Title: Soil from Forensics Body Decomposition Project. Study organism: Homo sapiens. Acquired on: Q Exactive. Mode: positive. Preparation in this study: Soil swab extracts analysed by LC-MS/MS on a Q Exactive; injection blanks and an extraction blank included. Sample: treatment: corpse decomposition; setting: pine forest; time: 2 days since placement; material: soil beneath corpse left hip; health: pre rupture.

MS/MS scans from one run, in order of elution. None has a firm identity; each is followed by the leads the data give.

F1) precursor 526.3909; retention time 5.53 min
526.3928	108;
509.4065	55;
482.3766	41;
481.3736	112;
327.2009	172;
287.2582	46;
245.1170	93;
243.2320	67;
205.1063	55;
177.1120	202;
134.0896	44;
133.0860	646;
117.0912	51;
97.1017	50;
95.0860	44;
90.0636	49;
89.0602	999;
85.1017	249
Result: C26H56NO9+; most likely C26H52O9 as [M+NH4]+. No structure assigned. Likely class: Carboxylic acids and derivatives. Confidence 0.79.
Structure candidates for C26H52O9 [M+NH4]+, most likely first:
- CCCCCCCCCCCOCCOCCOCCOCCOCCOCCOCCOC=O (in silico) (14%)
- not listed (86%)

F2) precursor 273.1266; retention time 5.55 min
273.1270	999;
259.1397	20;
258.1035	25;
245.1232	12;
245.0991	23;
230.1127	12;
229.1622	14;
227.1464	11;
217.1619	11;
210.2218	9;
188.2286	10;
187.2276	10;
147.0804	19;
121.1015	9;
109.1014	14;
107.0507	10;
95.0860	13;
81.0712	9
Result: Best ion formula, uncertain: C20H17O+. This scan alone may not settle the call.

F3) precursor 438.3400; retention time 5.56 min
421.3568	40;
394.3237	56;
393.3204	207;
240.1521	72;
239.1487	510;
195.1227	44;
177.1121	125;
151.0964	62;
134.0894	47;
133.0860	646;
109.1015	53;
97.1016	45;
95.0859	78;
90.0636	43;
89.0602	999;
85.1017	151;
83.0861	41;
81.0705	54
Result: Neutral losses: CH3NO to 393.3204. Small ions: 109.1015 C8H13+, 95.0859 C7H11+, 89.0602 C4H9O2+, 85.1017 C6H13+, 81.0705 C6H9+. Formula candidates: C22H48NO7+ (score 0.25, explains 87%).

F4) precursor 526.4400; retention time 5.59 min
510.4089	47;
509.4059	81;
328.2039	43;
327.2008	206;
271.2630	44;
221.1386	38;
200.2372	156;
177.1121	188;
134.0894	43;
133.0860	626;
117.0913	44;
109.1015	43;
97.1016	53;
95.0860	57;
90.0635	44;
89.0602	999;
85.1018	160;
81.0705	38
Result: Small ions: 97.1016 C7H13+, 95.0860 C7H11+, 89.0602 C4H9O2+, 85.1018 C6H13+.

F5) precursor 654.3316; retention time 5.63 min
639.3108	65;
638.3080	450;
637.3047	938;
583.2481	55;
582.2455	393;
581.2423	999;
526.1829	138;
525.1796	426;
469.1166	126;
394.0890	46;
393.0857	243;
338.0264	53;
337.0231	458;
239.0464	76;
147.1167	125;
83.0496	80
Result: Neutral losses: NH3 to 637.3047. Tentatively CC(C)(C)c1ccc(OP2(=O)OCC3(CO2)COP(=O)(Oc2ccc(C(C)(C)C)cc2C(C)(C)C)OC3)c(C(C)(C)C)c1 (C33H50O8P2, [M+NH4]+). This scan alone may not settle the call. Confidence 0.60.
Structure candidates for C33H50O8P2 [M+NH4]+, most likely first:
- CC(C)(C)c1ccc(OP2(=O)OCC3(CO2)COP(=O)(Oc2ccc(C(C)(C)C)cc2C(C)(C)C)OC3)c(C(C)(C)C)c1 (60%)
- not listed (40%)

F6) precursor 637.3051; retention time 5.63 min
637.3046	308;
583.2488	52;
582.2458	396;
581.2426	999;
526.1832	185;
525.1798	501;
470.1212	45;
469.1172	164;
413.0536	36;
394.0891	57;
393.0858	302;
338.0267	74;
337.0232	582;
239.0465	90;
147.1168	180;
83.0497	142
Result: Neutral losses: C4H8 to 581.2426. Best ion formula, uncertain: C33H51O8P2+. Confidence 0.58.

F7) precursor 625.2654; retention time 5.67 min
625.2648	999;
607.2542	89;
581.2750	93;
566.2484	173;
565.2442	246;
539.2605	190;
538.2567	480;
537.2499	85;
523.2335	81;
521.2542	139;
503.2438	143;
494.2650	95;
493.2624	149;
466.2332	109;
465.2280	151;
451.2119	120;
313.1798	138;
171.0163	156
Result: Neutral losses: H2O to 607.2542, CO2 to 581.2750, C2H4O2 to 565.2442. Best ion formula, uncertain: C35H37N4O7+. This scan alone may not settle the call. Confidence 0.78.

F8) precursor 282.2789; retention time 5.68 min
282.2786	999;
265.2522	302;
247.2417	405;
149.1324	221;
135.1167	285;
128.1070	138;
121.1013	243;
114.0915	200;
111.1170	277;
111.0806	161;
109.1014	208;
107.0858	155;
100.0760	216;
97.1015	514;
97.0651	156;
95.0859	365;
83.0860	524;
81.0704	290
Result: Neutral losses: NH3 to 265.2522, H2O + NH3 to 247.2417. Tentatively the lipid FA 18:1 amide (C18H35NO, [M+H]+). Confidence 0.52.

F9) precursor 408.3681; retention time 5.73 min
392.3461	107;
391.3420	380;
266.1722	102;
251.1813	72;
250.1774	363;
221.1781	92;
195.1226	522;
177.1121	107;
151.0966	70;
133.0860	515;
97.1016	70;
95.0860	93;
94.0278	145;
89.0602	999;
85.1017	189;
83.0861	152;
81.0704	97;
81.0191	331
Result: Neutral losses: NH3 to 391.3420. [M+NH4]+ of C22H46O5; a weak lead is 2-[2-[2-(2-tetradecoxyethoxy)ethoxy]ethoxy]ethanol, CCCCCCCCCCCCCCOCCOCCOCCOCCO or something close to it. Likely class: Organooxygen compounds. Confidence 0.64.
Structure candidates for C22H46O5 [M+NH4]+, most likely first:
- 2-[2-[2-(2-tetradecoxyethoxy)ethoxy]ethoxy]ethanol, CCCCCCCCCCCCCCOCCOCCOCCOCCO (64%)
- not listed (36%)

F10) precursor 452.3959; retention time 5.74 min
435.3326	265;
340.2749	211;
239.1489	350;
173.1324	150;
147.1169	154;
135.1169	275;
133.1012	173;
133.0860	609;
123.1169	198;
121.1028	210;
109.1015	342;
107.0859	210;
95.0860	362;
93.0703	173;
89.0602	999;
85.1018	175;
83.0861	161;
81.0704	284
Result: C24H54NO6+; most likely C24H50O6 as [M+NH4]+. No structure assigned. This scan alone may not settle the call. Confidence 0.86.
Structure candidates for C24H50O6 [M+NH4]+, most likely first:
- CCCCCCCCCCCCCCOCCOCCOCCOCCOCCO (44%)
- not listed (56%)

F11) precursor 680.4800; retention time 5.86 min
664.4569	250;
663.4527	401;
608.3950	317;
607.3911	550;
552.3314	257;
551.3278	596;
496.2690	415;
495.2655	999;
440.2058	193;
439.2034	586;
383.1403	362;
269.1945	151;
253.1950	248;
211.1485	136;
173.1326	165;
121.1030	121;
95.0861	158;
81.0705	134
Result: Neutral losses: NH3 to 663.4527. Fragments: 607.3911 C38H56O4P+, 551.3278 C34H48O4P+, 495.2655 C30H40O4P+, 439.2034 C26H32O4P+. Likely Tris(2,4-di-tert-butylphenyl)phosphate, CC(C)(C)c1ccc(OP(=O)(Oc2ccc(C(C)(C)C)cc2C(C)(C)C)Oc2ccc(C(C)(C)C)cc2C(C)(C)C)c(C(C)(C)C)c1 (C42H63O4P, [M+NH4]+). Likely class: Organic phosphoric acids and derivatives. Confidence 0.81.
Structure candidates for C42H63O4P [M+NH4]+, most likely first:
- Tris(2,4-di-tert-butylphenyl)phosphate, CC(C)(C)c1ccc(OP(=O)(Oc2ccc(C(C)(C)C)cc2C(C)(C)C)Oc2ccc(C(C)(C)C)cc2C(C)(C)C)c(C(C)(C)C)c1 (81%)
- not listed (19%)

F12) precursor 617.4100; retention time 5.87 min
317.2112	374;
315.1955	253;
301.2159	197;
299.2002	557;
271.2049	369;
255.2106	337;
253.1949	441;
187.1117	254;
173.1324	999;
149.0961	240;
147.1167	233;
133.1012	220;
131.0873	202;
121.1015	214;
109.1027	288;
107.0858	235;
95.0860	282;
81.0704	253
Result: Small ions: 173.1324 C13H17+, 147.1167 C11H15+, 133.1012 C10H13+, 107.0858 C8H11+, 95.0860 C7H11+, 81.0704 C6H9+. Formula candidates: C29H61O13+ (score 0.15, explains 87%).

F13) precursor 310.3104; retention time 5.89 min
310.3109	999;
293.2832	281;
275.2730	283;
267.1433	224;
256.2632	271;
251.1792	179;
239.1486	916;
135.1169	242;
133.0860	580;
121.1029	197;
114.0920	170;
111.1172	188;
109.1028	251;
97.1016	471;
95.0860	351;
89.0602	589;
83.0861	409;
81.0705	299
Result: Neutral losses: NH3 to 293.2832, H2O + NH3 to 275.2730. Best ion formula, uncertain: C20H40NO+. Confidence 0.67.

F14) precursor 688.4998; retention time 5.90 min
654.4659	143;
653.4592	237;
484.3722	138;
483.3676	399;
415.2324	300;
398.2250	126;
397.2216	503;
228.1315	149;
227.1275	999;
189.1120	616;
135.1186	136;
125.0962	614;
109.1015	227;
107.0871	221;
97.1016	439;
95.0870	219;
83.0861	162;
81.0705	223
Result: Best ion formula, uncertain: C37H70NO10+.

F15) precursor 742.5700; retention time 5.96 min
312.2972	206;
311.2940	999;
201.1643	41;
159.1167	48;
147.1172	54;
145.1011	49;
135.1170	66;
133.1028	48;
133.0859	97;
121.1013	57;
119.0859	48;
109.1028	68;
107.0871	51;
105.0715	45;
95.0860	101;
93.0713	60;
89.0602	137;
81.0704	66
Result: Peaks explained: 311.2940 C20H39O2+, 95.0860 C7H11+, 89.0602 C4H9O2+. [M+NH4]+ of C38H76O12; a weak lead is CCCCCCCCCCCCCCCCCC(=O)OCCOCCOCCOCCOCCOCCOCCOCCOCCOCCO or something close to it. Confidence 0.58.
Structure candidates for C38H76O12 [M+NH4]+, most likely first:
- CCCCCCCCCCCCCCCCCC(=O)OCCOCCOCCOCCOCCOCCOCCOCCOCCOCCO (58%)
- not listed (42%)
